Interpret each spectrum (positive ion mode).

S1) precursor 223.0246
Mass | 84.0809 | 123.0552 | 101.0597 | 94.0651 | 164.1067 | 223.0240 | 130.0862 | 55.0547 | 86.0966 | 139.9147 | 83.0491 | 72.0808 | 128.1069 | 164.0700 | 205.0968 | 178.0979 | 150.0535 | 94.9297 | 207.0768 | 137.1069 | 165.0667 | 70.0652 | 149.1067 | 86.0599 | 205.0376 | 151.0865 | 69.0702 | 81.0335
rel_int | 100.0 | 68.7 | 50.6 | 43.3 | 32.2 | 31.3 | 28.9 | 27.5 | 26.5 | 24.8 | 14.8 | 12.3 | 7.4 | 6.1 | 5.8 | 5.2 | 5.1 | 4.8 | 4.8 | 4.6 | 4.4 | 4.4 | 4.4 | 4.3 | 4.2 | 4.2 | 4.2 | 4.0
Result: Unknown. RT = 0.3 min

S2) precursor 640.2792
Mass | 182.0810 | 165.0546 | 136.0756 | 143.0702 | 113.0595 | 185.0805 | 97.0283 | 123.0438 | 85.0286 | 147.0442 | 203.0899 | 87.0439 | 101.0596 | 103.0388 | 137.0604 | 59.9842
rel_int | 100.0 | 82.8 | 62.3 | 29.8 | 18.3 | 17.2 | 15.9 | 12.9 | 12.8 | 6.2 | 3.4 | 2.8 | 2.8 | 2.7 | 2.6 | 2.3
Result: By mass alone: 143.0702 C7H11O3+, 136.0756 C8H10NO+, 123.0438 C7H7O2+, 113.0595 C6H9O2+, 97.0283 C5H5O2+, 85.0286 C4H5O2+. RT = 0.5 min

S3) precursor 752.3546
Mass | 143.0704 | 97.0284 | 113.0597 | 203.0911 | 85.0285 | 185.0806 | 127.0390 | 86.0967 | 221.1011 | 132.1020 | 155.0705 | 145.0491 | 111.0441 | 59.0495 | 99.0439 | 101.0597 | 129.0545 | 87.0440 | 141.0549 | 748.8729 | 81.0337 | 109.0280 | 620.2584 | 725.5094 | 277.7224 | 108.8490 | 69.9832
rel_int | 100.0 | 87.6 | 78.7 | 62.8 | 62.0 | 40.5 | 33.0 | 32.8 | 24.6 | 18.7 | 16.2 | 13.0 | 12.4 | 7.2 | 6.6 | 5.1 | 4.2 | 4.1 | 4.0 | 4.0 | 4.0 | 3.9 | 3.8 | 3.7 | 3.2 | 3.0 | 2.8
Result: By mass alone: 155.0705 C8H11O3+, 143.0704 C7H11O3+, 132.1020 C6H14NO2+, 127.0390 C6H7O3+, 113.0597 C6H9O2+, 111.0441 C6H7O2+, 101.0597 C5H9O2+, 99.0439 C5H7O2+, 97.0284 C5H5O2+, 86.0967 C5H12N+, 85.0285 C4H5O2+, 59.0495 C3H7O+. Tentative formulas, best first: C30H58NO20+, score 0.20. RT = 0.4 min

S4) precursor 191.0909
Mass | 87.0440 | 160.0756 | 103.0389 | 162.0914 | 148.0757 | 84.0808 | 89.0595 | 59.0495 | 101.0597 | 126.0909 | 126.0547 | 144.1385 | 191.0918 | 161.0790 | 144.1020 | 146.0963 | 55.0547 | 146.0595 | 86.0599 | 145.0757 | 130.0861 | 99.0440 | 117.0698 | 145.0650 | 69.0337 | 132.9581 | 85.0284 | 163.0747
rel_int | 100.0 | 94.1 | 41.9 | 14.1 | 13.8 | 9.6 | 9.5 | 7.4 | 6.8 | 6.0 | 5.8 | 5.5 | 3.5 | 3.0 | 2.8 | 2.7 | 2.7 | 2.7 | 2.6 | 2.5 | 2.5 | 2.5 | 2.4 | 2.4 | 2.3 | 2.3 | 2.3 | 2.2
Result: C8H15O5+; most likely C8H14O5 as [M+H]+. No structure assigned. Confidence 0.74. RT = 0.5 min.
Peak formulas, by exact mass: m/z 191.0918 C8H15O5+ (precursor); m/z 103.0389 C4H7O3+ (loss of C4H8O2); m/z 101.0597 C5H9O2+ (loss of C3H6O3); m/z 89.0595 C4H9O2+; m/z 87.0440 C4H7O2+; m/z 59.0495 C3H7O+

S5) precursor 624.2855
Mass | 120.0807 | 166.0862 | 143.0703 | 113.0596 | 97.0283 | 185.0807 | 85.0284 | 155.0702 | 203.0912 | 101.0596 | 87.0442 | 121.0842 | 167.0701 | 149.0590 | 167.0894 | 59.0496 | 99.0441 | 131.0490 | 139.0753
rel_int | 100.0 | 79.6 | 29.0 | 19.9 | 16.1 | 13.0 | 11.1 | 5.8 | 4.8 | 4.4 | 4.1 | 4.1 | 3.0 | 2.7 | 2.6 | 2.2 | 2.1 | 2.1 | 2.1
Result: Tentative formulas, best first: C27H46NO15+, score 0.89. The first would be C27H42O15 as [M+NH4]+. Under C27H46NO15+: assigned ions: 203.0912 C9H15O5+, 185.0807 C9H13O4+, 166.0862 C9H12NO2+, 155.0702 C8H11O3+, 143.0703 C7H11O3+, 113.0596 C6H9O2+, 101.0596 C5H9O2+, 97.0283 C5H5O2+, 87.0442 C4H7O2+, 85.0284 C4H5O2+. RT = 0.5 min

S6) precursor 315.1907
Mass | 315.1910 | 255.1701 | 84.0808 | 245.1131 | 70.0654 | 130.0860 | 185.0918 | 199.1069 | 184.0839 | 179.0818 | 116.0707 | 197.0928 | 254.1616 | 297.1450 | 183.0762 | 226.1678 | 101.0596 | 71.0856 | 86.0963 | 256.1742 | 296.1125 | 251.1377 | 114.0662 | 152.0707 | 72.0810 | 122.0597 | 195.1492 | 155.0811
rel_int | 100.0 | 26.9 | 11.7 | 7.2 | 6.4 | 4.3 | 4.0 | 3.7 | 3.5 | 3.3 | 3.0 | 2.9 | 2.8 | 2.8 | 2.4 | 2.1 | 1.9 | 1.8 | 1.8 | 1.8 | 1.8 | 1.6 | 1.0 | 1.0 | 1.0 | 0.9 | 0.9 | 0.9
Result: Mass differences fit C2H4O2 to 255.1701. By mass alone: 130.0860 C6H12NO2+, 116.0707 C5H10NO2+, 101.0596 C5H9O2+, 86.0963 C5H12N+, 84.0808 C5H10N+, 71.0856 C5H11+, 70.0654 C4H8N+. Tentative formulas, best first: C15H27N2O5+, score 0.38. RT = 0.4 min

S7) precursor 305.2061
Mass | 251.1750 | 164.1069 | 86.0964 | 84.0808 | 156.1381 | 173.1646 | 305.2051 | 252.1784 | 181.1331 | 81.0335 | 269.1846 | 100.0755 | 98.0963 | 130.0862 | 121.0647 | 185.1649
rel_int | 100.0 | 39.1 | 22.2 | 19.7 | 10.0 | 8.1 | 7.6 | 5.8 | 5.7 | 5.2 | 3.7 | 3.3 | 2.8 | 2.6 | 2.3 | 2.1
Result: Mass differences fit 3 H2O to 251.1750. Tentative formulas, best first: C14H29N2O5+, score 0.88. The first would be C14H28N2O5 as [M+H]+. Under C14H29N2O5+: main product ions: 251.1750 C14H23N2O2+, 173.1646 C9H21N2O+, 164.1069 C10H14NO+, 156.1381 C9H18NO+, 86.0964 C5H12N+, 84.0808 C5H10N+, 81.0335 C5H5O+. RT = 0.5 min

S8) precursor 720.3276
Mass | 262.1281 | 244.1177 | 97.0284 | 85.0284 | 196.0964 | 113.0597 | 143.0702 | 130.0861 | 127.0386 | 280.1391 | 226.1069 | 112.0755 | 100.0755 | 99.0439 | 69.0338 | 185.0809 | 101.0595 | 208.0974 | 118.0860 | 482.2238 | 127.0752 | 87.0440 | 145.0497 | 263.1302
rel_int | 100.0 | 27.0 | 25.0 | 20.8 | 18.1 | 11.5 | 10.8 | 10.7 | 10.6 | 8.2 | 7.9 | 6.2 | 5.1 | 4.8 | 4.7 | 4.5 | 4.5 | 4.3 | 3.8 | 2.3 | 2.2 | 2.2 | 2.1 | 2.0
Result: Tentative formulas, best first: C29H54NO19+, score 0.81. Under C29H54NO19+: fragment formulas: 280.1391 C11H22NO7+, 262.1281 C11H20NO6+, 244.1177 C11H18NO5+, 226.1069 C11H16NO4+, 208.0974 C11H14NO3+, 196.0964 C10H14NO3+, 185.0809 C9H13O4+, 143.0702 C7H11O3+, 127.0386 C6H7O3+, 113.0597 C6H9O2+, 101.0595 C5H9O2+, 99.0439 C5H7O2+, 97.0284 C5H5O2+, 85.0284 C4H5O2+, 69.0338 C4H5O+. RT = 0.4 min

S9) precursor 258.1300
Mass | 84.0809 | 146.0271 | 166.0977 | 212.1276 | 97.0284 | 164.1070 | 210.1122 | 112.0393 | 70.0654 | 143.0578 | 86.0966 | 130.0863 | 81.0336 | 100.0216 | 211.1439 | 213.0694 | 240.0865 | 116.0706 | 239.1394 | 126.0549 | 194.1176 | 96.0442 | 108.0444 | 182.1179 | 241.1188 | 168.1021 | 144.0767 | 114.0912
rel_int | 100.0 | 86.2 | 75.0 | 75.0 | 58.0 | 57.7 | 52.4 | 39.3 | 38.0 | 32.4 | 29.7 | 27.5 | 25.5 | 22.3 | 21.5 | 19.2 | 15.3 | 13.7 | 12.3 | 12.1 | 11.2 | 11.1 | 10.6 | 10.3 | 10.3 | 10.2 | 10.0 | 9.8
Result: By mass alone: 130.0863 C6H12NO2+, 116.0706 C5H10NO2+, 114.0912 C6H12NO+, 86.0966 C5H12N+, 84.0809 C5H10N+, 70.0654 C4H8N+. RT = 0.4 min

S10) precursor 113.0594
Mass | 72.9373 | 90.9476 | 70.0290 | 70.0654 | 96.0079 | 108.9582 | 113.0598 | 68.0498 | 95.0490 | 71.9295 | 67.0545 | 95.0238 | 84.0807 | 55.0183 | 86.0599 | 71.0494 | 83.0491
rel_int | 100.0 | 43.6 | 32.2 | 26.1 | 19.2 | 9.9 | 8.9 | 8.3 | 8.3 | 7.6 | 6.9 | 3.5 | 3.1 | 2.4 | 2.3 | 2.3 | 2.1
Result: By mass alone: 95.0490 C6H7O+, 70.0290 C3H4NO+, 68.0498 C4H6N+, 67.0545 C5H7+. RT = 0.5 min

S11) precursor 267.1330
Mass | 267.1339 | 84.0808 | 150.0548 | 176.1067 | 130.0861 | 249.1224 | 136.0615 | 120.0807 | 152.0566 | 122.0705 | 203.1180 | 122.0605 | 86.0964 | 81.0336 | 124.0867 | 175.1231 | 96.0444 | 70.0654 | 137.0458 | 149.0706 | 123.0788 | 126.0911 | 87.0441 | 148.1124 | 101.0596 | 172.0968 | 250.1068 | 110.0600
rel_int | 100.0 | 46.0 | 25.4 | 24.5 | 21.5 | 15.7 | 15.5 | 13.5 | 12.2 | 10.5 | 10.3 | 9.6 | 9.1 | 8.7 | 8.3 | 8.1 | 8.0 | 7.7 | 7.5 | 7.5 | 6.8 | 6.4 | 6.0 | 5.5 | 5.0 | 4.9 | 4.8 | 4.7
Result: Ion formula probably C13H19N2O4+. The call may need more than this one scan. Confidence 0.62. RT = 0.4 min.
Peak formulas, by exact mass: m/z 267.1339 C13H19N2O4+ (precursor); m/z 250.1068 C13H16NO4+ (loss of NH3); m/z 249.1224 C13H17N2O3+ (loss of H2O); m/z 203.1180 C12H15N2O+ (loss of CH2O2 + H2O); m/z 176.1067 C11H14NO+ (loss of C2H5NO3); m/z 175.1231 C11H15N2+ (loss of C2H4O4); m/z 172.0968 C8H14NO3+ (loss of C5H5NO); m/z 150.0548 C8H8NO2+; m/z 149.0706 C8H9N2O+; m/z 148.1124 C10H14N+; m/z 130.0861 C6H12NO2+; m/z 126.0911 C7H12NO+; m/z 122.0605 C7H8NO+; m/z 120.0807 C8H10N+; m/z 110.0600 C6H8NO+; m/z 101.0596 C5H9O2+; m/z 96.0444 C5H6NO+; m/z 87.0441 C4H7O2+; m/z 86.0964 C5H12N+; m/z 84.0808 C5H10N+; m/z 81.0336 C5H5O+; m/z 70.0654 C4H8N+
Candidates for C13H18N2O4 [M+H]+, with the chance of each: CC(=O)NC(CCCCn1cccc1C=O)C(=O)O (in silico): 10%; something else: 90%

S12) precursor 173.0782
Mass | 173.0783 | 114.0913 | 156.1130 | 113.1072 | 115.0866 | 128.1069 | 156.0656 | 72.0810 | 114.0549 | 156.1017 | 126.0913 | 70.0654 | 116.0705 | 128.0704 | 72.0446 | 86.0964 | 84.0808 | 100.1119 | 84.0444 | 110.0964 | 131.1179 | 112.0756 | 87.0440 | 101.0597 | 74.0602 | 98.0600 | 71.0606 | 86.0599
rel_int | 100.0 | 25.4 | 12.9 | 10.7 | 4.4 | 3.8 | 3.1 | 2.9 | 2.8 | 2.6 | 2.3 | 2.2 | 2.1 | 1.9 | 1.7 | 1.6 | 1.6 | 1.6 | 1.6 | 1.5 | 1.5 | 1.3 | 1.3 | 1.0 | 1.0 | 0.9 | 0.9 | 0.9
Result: By mass alone: 128.0704 C6H10NO2+, 116.0705 C5H10NO2+, 115.0866 C5H11N2O+, 114.0549 C5H8NO2+, 70.0654 C4H8N+. RT = 0.4 min

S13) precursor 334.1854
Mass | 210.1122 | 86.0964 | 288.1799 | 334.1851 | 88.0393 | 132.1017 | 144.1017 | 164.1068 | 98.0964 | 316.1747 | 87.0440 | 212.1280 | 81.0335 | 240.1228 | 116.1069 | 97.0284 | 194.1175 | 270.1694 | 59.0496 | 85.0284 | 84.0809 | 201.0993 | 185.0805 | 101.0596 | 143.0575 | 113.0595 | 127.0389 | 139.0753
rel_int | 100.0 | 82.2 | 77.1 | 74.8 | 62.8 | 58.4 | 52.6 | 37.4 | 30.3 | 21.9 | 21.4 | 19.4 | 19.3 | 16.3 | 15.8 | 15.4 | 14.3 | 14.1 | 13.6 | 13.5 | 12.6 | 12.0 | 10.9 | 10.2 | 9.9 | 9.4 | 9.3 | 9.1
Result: Ion formula probably C15H28NO7+. Confidence 0.89. RT = 0.5 min.
Peak formulas, by exact mass: m/z 334.1851 C15H28NO7+ (precursor); m/z 316.1747 C15H26NO6+ (loss of H2O); m/z 288.1799 C14H26NO5+ (loss of CH2O2); m/z 270.1694 C14H24NO4+ (loss of CH2O2 + H2O); m/z 240.1228 C12H18NO4+ (loss of C3H10O3); m/z 212.1280 C11H18NO3+; m/z 185.0805 C9H13O4+; m/z 164.1068 C10H14NO+; m/z 144.1017 C7H14NO2+; m/z 139.0753 C8H11O2+; m/z 132.1017 C6H14NO2+; m/z 127.0389 C6H7O3+; m/z 116.1069 C6H14NO+; m/z 113.0595 C6H9O2+; m/z 101.0596 C5H9O2+; m/z 98.0964 C6H12N+; m/z 97.0284 C5H5O2+; m/z 88.0393 C3H6NO2+; m/z 87.0440 C4H7O2+; m/z 86.0964 C5H12N+; m/z 85.0284 C4H5O2+; m/z 84.0809 C5H10N+; m/z 81.0335 C5H5O+; m/z 59.0496 C3H7O+

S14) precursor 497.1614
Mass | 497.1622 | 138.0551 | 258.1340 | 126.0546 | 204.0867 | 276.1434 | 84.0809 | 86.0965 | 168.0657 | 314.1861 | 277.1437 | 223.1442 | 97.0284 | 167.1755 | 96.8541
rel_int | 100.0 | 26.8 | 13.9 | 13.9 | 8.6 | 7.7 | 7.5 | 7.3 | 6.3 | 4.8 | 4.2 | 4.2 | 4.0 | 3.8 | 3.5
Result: By mass alone: 168.0657 C8H10NO3+, 138.0551 C7H8NO2+, 126.0546 C6H8NO2+, 97.0284 C5H5O2+, 86.0965 C5H12N+, 84.0809 C5H10N+. Tentative formulas, best first: C18H29N2O14+, score 0.26. RT = 0.4 min

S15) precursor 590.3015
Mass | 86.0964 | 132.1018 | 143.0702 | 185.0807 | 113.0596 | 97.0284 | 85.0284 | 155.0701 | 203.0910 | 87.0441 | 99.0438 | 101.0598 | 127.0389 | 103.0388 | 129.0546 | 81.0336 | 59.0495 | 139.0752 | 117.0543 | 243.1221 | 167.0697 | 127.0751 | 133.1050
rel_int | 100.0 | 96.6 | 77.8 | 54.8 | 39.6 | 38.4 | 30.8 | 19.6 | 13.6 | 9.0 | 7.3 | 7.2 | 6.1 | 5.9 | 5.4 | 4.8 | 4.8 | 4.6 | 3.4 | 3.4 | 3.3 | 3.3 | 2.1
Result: Tentative formulas, best first: C24H48NO15+, score 0.62. Under C24H48NO15+: assigned ions: 203.0910 C9H15O5+, 185.0807 C9H13O4+, 155.0701 C8H11O3+, 143.0702 C7H11O3+, 139.0752 C8H11O2+, 129.0546 C6H9O3+, 127.0389 C6H7O3+, 113.0596 C6H9O2+, 103.0388 C4H7O3+, 101.0598 C5H9O2+, 99.0438 C5H7O2+, 97.0284 C5H5O2+, 87.0441 C4H7O2+, 85.0284 C4H5O2+, 81.0336 C5H5O+, 59.0495 C3H7O+. RT = 0.4 min

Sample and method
Source: Homo sapiens
Acquired on: Q Exactive
Sample metadata: time: visit 1; material: stool; treatment: baseline (normal sleep); method: C18 reverse phase, positive mode, Q Exactive; extract: ethanol-water (9:1)
Title: ONR Primary - Stool
Tags: metabolomics, GNPS, Humans, Sleep
Repository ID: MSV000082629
